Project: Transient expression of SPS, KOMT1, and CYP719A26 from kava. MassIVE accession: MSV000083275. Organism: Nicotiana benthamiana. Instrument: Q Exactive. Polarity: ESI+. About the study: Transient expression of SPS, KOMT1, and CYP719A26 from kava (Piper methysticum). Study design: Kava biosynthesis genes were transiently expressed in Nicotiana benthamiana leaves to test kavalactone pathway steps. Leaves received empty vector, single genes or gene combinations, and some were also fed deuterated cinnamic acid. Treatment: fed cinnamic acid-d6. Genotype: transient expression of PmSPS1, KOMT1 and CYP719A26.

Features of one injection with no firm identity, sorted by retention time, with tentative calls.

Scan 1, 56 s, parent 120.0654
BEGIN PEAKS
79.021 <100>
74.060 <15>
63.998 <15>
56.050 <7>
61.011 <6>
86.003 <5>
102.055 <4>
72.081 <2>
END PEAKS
Ion formula C4H10NO3+; adduct and structure open. Some main peaks are unassigned, so the spectrum may be mixed.

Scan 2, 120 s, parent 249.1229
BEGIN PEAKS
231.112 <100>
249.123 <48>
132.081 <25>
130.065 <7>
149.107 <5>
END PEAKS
Ion C13H17N2O3+, likely [M+H]+ of C13H16N2O3; structure open.
Peak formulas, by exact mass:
249.123 = C13H17N2O3+ precursor
231.112 = C13H15N2O2+ (H2O lost)
149.107 = C9H13N2+
132.081 = C9H10N+
130.065 = C9H8N+

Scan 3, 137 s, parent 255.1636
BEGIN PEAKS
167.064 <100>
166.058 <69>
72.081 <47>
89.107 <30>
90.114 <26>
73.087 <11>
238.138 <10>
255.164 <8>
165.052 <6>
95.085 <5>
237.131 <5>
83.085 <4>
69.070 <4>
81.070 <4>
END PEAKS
Neutral losses: NH3 to 238.138. Small ions: 95.085 C7H11+, 89.107 C4H13N2+, 72.081 C4H10N+.

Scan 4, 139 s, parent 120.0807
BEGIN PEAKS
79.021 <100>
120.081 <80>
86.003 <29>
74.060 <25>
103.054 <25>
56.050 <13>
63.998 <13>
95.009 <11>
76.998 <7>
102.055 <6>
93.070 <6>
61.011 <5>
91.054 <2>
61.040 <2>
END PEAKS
Ion formula C8H10N+; adduct and structure open. Some main peaks are unassigned, so the spectrum may be mixed.

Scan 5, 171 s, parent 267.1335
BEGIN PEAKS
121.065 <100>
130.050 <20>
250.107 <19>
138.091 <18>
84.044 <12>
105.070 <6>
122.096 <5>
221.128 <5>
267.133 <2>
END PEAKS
[M+H]+ of C13H18N2O4, probably gamma-glutamyltyramine, NC(CCC(=O)NCCc1ccc(O)cc1)C(=O)O. Class: Carboxylic acids and derivatives.
Peak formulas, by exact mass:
267.133 = C13H19N2O4+ precursor
250.107 = C13H16NO4+ (NH3 lost)
221.128 = C12H17N2O2+ (CH2O2 lost)
138.091 = C8H12NO+
130.050 = C5H8NO3+
122.096 = C8H12N+
121.065 = C8H9O+
105.070 = C8H9+
84.044 = C4H6NO+
Ranked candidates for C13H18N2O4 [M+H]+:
gamma-glutamyltyramine, NC(CCC(=O)NCCc1ccc(O)cc1)C(=O)O (72%)
NC(=O)CCC(NCCc1ccc(O)cc1)C(=O)O (3%)
other (25%)

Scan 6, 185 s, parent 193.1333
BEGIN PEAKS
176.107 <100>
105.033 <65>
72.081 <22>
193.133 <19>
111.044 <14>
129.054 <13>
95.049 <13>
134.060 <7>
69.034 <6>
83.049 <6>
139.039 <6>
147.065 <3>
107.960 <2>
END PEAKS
[M+H]+ of C11H16N2O; best candidate, uncertain: Aminobutyl benzamide, NCCCCNC(=O)c1ccccc1.
Peak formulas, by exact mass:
193.133 = C11H17N2O+ precursor
176.107 = C11H14NO+ (NH3 lost)
134.060 = C8H8NO+ (C3H9N lost)
105.033 = C7H5O+ (C4H12N2 lost)
95.049 = C6H7O+ (C5H10N2 lost)
83.049 = C5H7O+
72.081 = C4H10N+
69.034 = C4H5O+
Ranked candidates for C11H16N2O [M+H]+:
Aminobutyl benzamide, NCCCCNC(=O)c1ccccc1 (66%)
other (34%)

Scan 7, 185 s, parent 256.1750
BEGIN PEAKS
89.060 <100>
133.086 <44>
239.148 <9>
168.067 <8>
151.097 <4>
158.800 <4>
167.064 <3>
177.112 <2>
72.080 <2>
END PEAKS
[M+NH4]+ of C10H22O6, probably pentaethylene glycol, OCCOCCOCCOCCOCCO.
Peak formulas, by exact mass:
239.148 = C10H23O6+ (NH3 lost)
151.097 = C6H15O4+
133.086 = C6H13O3+
89.060 = C4H9O2+
Ranked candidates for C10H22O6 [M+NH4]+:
pentaethylene glycol, OCCOCCOCCOCCOCCO (89%)
other (11%)

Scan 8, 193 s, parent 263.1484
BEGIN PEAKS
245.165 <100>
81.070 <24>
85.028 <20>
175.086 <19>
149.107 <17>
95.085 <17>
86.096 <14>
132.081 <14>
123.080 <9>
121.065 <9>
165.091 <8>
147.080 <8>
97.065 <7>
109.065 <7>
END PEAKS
Small ions: 149.107 C9H13N2+, 132.081 C9H10N+, 97.065 C6H9O+, 95.085 C7H11+, 86.096 C5H12N+, 85.028 C4H5O2+, 81.070 C6H9+.

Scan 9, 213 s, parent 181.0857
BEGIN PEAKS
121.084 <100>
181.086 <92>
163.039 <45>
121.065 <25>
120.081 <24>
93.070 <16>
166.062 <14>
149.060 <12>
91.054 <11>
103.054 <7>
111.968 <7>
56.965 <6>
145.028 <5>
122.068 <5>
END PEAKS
Neutral losses: CH4O to 149.060, C2H4O2 to 121.065. Small ions: 121.065 C8H9O+, 120.081 C8H10N+, 103.054 C8H7+, 93.070 C7H9+, 91.054 C7H7+.

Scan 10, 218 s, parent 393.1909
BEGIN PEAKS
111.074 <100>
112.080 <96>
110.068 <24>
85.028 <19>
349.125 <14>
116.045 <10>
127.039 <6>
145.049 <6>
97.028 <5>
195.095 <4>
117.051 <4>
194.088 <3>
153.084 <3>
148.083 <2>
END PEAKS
Small ions: 145.049 C6H9O4+, 127.039 C6H7O3+, 85.028 C4H5O2+.

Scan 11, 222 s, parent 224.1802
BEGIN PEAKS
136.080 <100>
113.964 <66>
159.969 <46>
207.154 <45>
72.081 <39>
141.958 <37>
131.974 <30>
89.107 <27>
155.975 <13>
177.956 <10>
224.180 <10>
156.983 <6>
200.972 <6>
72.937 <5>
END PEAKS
Neutral losses: NH3 to 207.154. Small ions: 89.107 C4H13N2+.

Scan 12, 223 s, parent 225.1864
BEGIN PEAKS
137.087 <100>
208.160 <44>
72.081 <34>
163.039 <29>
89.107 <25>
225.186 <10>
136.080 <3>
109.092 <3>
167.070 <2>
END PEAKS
Neutral losses: NH3 to 208.160.

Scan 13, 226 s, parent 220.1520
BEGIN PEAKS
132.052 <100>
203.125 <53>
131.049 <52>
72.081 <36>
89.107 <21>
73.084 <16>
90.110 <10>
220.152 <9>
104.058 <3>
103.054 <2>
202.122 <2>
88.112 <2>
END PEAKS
Ion formula C13H19N2O+; adduct and structure open. What was isolated is the M+1 isotope of that ion.

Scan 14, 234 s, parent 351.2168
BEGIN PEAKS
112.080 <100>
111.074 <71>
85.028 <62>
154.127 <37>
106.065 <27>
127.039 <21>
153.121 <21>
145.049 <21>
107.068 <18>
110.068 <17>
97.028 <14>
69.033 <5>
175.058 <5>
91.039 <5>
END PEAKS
Small ions: 145.049 C6H9O4+, 127.039 C6H7O3+, 106.065 C7H8N+, 97.028 C5H5O2+, 85.028 C4H5O2+, 69.033 C4H5O+.

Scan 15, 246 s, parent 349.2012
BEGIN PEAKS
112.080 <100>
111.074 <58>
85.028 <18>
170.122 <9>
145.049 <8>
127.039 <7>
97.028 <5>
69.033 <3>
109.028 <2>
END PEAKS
Small ions: 145.049 C6H9O4+, 127.039 C6H7O3+, 97.028 C5H5O2+, 85.028 C4H5O2+.
